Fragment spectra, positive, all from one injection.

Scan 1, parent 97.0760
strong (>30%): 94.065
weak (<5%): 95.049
Likely formula C5H8N2 ([M+H]+, ion C5H9N2+). Much of the strong signal is not assigned to this ion.

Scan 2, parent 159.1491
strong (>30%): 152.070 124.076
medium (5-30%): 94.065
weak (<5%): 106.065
Best ion formula, uncertain: C8H19N2O+. Much of the strong signal is not assigned to this ion.

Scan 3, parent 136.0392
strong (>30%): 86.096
Best ion formula, uncertain: C7H6NO2+. Much of the strong signal is not assigned to this ion.

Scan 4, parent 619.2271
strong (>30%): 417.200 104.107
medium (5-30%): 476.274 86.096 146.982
Fragments with one fitting formula: 104.107 C5H14NO+, 86.096 C5H12N+. Often a marker: 104.107 (choline); isomers are possible. No confident formula. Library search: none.

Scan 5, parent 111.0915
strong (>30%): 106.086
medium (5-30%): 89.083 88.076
Best ion formula, uncertain: C6H11N2+. Much of the strong signal is not assigned to this ion.

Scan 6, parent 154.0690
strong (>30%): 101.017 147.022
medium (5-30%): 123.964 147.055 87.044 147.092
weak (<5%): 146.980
No confident formula. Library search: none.

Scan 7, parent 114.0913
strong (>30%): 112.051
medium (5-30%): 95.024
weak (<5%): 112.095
Composition C6H12NO+; not identified further. Much of the strong signal is not assigned to this ion.

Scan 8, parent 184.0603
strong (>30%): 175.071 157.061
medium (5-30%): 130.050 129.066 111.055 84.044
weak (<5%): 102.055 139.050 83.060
Fragments with one fitting formula: 130.050 C5H8NO3+, 111.055 C5H7N2O+, 84.044 C4H6NO+. Often a marker: 84.044 (glutamate or glutamine fragment); isomers are possible. No confident formula. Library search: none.
